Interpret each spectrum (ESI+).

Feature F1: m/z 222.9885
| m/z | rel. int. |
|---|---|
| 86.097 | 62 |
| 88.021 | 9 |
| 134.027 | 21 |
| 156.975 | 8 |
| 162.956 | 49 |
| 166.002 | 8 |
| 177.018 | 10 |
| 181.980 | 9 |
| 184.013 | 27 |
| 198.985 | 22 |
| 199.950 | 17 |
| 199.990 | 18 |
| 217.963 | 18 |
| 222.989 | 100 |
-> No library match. No formula scored well. Observed at 14 s.

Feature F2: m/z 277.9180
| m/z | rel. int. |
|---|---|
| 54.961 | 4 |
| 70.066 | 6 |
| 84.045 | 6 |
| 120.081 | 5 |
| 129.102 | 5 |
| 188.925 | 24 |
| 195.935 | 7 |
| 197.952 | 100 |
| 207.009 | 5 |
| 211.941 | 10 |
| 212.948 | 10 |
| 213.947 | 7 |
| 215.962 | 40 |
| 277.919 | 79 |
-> Reads as inorganic or metal-containing ion. Estimated probability 0.80. Observed at 21 s.

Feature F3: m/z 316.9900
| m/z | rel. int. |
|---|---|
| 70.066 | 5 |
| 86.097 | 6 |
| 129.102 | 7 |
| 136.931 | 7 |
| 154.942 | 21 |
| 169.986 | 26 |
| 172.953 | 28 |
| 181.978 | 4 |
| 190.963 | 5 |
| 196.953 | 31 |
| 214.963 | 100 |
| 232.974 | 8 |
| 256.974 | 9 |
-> Reads as inorganic or metal-containing ion. Estimated probability 0.80. Observed at 21 s.

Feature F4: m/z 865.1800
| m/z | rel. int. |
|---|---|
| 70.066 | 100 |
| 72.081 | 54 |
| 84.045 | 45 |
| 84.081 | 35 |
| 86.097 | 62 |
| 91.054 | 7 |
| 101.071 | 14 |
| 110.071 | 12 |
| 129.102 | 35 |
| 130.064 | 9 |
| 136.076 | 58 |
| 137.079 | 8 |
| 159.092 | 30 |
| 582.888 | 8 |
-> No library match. No formula scored well. By mass alone: 159.092 C10H11N2+, 136.076 C8H10NO+, 129.102 C6H13N2O+, 110.071 C5H8N3+, 101.071 C4H9N2O+, 91.054 C7H7+, 86.097 C5H12N+, 84.081 C5H10N+, 84.045 C4H6NO+, 72.081 C4H10N+, 70.066 C4H8N+. Observed at 261 s.

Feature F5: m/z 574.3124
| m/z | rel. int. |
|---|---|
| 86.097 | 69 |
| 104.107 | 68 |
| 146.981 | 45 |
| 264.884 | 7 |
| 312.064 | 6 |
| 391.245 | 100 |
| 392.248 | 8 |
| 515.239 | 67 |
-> A weak lead: LPC 18:2;O2, C26H50NO9P, [M+Na]+. Estimated probability 0.78. Observed at 265 s.
Peak assignments: 515.239 = C23H41NaO9P+ (C3H9N lost); 391.245 = C21H36NaO5+; 146.981 = C2H5NaO4P+; 104.107 = C5H14NO+; 86.097 = C5H12N+

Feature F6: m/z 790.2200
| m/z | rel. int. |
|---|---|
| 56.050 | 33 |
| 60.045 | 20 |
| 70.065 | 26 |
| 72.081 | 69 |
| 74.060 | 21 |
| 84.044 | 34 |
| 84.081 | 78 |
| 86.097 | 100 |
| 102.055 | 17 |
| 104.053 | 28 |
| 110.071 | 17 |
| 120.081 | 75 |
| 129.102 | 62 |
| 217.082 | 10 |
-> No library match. No formula scored well. By mass alone: 129.102 C6H13N2O+, 120.081 C8H10N+, 110.071 C5H8N3+, 102.055 C4H8NO2+, 86.097 C5H12N+, 84.081 C5H10N+, 84.044 C4H6NO+, 74.060 C3H8NO+, 72.081 C4H10N+, 70.065 C4H8N+, 60.045 C2H6NO+, 56.050 C3H6N+. Observed at 268 s.

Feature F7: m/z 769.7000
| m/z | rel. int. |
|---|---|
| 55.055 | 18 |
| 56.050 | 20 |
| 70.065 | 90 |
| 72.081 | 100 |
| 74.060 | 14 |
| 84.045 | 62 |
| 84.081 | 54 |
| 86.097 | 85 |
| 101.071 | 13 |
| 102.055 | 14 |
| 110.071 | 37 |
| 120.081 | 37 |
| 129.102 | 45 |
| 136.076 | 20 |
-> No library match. No formula scored well. By mass alone: 136.076 C8H10NO+, 129.102 C6H13N2O+, 120.081 C8H10N+, 110.071 C5H8N3+, 102.055 C4H8NO2+, 101.071 C4H9N2O+, 86.097 C5H12N+, 84.081 C5H10N+, 84.045 C4H6NO+, 74.060 C3H8NO+, 72.081 C4H10N+, 70.065 C4H8N+, 56.050 C3H6N+, 55.055 C4H7+. Observed at 275 s.

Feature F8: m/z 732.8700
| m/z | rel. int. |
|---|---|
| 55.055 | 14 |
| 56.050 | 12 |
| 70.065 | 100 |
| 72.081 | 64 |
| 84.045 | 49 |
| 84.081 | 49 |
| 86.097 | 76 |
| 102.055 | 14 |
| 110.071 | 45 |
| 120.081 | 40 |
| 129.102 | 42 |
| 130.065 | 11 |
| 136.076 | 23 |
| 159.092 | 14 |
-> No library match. No formula scored well. By mass alone: 159.092 C10H11N2+, 136.076 C8H10NO+, 130.065 C9H8N+, 129.102 C6H13N2O+, 120.081 C8H10N+, 110.071 C5H8N3+, 102.055 C4H8NO2+, 86.097 C5H12N+, 84.081 C5H10N+, 84.045 C4H6NO+, 72.081 C4H10N+, 70.065 C4H8N+, 56.050 C3H6N+, 55.055 C4H7+. Observed at 288 s.

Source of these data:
Organism or sample type: Mus musculus
MS platform: Q Exactive
Preparation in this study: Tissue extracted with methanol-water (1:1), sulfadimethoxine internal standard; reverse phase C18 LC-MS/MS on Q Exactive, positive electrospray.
Run details: method: reverse phase C18, positive ESI, Q Exactive; extract: methanol-water (1:1); material: esophagus
Study: ABX 3D Mouse Plates 1-16
